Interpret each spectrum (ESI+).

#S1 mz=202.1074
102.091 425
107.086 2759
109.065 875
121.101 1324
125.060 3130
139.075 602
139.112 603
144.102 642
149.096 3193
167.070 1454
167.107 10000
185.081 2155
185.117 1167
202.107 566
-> Likely formula C9H12O4 ([M+NH4]+, ion C9H16NO4+). Some main peaks are unassigned, so the spectrum may be mixed. Retention time: 89 s.

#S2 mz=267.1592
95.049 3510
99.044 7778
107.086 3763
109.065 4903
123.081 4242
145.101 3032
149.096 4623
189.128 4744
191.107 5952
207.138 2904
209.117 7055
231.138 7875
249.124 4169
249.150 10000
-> The ion is C15H23O4+. (p = 1.00). Retention time: 90 s.
Fragment ions: 231.138 C15H19O2+; 209.117 C12H17O3+; 207.138 C13H19O2+; 191.107 C12H15O2+; 189.128 C13H17O+; 149.096 C10H13O+; 145.101 C11H13+; 109.065 C7H9O+; 107.086 C8H11+; 99.044 C5H7O2+; 95.049 C6H7O+
Ranked candidates: Dihydroartemisinin, CC1CCC2C(C)C(O)OC3OC4(C)CCC1C32OO4 as [M+H-H2O]+ (5%); CC1=COC2OC3(C)CCC4C(C)CCC1C24OO3 as [M+H]+ (5%); something else (90%)

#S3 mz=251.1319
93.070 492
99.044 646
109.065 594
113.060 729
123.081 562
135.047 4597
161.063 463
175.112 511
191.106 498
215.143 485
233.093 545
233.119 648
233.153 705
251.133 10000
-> Fragments with one fitting formula: 93.070 C7H9+. No confident formula. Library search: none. Retention time: 90 s.

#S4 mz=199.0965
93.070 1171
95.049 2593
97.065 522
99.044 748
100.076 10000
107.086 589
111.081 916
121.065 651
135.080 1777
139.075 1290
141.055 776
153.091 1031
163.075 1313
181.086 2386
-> Likely formula C10H14O4 ([M+H]+, ion C10H15O4+). (p = 0.95). Retention time: 93 s.
Fragment ions: 181.086 C10H13O3+; 163.075 C10H11O2+; 153.091 C9H13O2+; 141.055 C7H9O3+; 139.075 C8H11O2+; 135.080 C9H11O+; 121.065 C8H9O+; 111.081 C7H11O+; 107.086 C8H11+; 99.044 C5H7O2+; 97.065 C6H9O+; 95.049 C6H7O+; 93.070 C7H9+

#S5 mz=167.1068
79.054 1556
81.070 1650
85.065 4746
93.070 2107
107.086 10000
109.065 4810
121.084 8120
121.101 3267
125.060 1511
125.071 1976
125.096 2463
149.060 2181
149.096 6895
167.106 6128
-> Mass differences fit H2O to 149.096, C2H2O to 125.096, C3H6 to 125.060, C2H4O2 to 107.086. Fragments with one fitting formula: 149.096 C10H13O+, 125.096 C8H13O+, 125.071 C6H9N2O+, 125.060 C7H9O2+, 109.065 C7H9O+, 107.086 C8H11+, 93.070 C7H9+, 85.065 C5H9O+, 81.070 C6H9+, 79.054 C6H7+. No confident formula. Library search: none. Retention time: 94 s.

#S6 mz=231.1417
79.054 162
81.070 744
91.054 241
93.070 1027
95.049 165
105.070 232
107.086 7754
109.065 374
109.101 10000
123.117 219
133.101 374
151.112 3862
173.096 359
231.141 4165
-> Best ion formula, uncertain: C12H23O2S+. The call may need more than this one scan. (p = 0.79). Retention time: 95 s.
Fragment ions: 231.141 C12H23O2S+ (precursor); 151.112 C10H15O+; 109.101 C8H13+; 107.086 C8H11+; 93.070 C7H9+; 81.070 C6H9+

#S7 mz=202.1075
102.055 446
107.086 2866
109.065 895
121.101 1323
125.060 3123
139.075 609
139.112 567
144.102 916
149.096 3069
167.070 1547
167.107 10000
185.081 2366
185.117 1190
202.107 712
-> Likely formula C9H12O4 ([M+NH4]+, ion C9H16NO4+). Some main peaks are unassigned, so the spectrum may be mixed. Retention time: 95 s.

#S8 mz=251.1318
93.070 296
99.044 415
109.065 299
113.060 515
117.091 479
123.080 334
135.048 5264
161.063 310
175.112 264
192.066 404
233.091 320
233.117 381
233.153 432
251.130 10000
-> Fragments with one fitting formula: 117.091 C6H13O2+, 93.070 C7H9+. No confident formula. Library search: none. Retention time: 96 s.

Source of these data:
Source given for the study: environmental samples
MS platform: Q Exactive
Study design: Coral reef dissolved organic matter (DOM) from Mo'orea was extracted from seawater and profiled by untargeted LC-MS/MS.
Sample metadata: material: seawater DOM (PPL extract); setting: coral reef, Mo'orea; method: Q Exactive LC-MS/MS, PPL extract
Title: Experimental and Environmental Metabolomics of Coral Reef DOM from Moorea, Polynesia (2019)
